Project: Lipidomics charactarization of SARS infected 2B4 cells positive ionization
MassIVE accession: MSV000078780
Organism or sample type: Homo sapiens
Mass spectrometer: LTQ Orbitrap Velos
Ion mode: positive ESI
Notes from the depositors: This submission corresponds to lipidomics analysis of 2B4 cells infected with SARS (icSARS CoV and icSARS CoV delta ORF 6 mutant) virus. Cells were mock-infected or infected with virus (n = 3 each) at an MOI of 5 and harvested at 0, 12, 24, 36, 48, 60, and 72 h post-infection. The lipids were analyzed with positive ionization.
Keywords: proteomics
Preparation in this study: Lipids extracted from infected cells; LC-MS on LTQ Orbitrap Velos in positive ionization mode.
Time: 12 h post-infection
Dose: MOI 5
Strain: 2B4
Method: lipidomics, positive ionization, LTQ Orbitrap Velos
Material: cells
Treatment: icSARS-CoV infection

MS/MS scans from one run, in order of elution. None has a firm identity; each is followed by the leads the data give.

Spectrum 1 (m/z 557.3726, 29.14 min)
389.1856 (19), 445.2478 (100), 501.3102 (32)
Formula candidates: C34H54O4P+ (100% of fragment height). Precursor loses C4H8 to 501.3102.

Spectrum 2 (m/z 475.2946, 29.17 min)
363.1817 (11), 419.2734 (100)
Ion formula C28H44O4P+; adduct and structure open. This scan alone may not settle the call.

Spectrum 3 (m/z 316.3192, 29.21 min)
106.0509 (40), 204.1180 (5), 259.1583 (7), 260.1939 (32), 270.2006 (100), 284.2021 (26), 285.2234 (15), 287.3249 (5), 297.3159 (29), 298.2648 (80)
Ion formula probably C19H42NO2+. This scan alone may not settle the call.

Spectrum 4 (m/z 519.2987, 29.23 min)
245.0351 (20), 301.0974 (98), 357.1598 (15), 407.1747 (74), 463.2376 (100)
Formula candidates: C33H44O3P+ (97% of fragment height). Precursor loses C4H8 to 463.2376.

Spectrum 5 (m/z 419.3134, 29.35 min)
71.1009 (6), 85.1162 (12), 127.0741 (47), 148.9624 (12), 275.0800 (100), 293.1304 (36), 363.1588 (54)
Ion formula probably C26H43O4+. This scan alone may not settle the call. Much of the strong signal is not assigned to this ion.

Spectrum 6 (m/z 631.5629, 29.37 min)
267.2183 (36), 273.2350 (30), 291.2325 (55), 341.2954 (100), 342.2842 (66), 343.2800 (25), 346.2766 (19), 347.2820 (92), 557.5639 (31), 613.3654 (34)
Ion formula C41H75O4+; adduct and structure open. This scan alone may not settle the call. Much of the strong signal is not assigned to this ion.

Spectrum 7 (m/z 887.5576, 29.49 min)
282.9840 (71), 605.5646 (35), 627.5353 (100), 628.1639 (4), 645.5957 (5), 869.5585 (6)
Ion formula C45H85NaO13P+; adduct and structure open. Likely class: Glycerophospholipids. This scan alone may not settle the call.
Peak assignments: 605.5646: C43H73O+

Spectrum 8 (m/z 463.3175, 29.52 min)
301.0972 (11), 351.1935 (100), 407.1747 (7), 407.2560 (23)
Formula candidates: C31H43O3+ (67% of fragment height). Precursor loses C4H8 to 407.2560.

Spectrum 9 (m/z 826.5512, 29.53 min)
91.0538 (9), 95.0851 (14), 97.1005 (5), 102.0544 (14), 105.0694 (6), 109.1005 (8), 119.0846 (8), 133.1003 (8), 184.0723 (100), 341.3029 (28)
Fragments with one fitting formula: 133.1003 C10H13+, 119.0846 C9H11+, 109.1005 C8H13+, 105.0694 C8H9+, 102.0544 C4H8NO2+, 95.0851 C7H11+, 91.0538 C7H7+.

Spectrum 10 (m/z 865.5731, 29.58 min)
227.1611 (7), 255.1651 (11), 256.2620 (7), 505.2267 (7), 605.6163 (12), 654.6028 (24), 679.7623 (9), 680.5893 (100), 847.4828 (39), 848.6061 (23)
Probably PI 36:1, C45H85O13P, as [M+H]+. Another ion of the same compound would help confirm this.

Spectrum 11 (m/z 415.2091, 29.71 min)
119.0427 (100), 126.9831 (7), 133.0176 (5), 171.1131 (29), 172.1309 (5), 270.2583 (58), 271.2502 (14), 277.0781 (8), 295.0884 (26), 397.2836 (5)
Ion formula probably C24H31O6+. This scan alone may not settle the call. Much of the strong signal is not assigned to this ion.

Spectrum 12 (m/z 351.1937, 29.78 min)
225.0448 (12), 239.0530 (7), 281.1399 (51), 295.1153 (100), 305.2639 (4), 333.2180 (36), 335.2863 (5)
Ion formula C23H27O3+; adduct and structure open. This scan alone may not settle the call. Much of the strong signal is not assigned to this ion.

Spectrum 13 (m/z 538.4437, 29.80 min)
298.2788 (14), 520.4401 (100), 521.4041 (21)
Ion formula probably C32H60NO5+. This scan alone may not settle the call.

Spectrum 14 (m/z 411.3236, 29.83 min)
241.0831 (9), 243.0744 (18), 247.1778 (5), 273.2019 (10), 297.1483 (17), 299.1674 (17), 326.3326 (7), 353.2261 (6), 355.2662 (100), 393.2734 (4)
Ion formula C28H43O2+; adduct and structure open. This scan alone may not settle the call.

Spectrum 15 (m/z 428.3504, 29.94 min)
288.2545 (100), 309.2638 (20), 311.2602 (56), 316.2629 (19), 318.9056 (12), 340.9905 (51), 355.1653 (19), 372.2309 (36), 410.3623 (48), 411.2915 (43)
Ion formula probably C28H46NO2+. This scan alone may not settle the call. Much of the strong signal is not assigned to this ion.
